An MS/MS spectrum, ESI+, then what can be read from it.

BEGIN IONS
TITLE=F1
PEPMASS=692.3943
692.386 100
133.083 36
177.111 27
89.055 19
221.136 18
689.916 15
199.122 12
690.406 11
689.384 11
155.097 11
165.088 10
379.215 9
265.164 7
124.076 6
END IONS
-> By mass alone: 124.076 C7H10NO+. No confident formula. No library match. Elutes at 185 s.

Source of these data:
Organism or sample type: Homo sapiens
Mass spectrometer: maXis
Study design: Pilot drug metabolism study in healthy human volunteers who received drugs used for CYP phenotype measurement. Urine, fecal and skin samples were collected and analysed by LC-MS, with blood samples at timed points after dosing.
Material: skin
Clinical group: healthy
Title: DrugMetabolism
Repository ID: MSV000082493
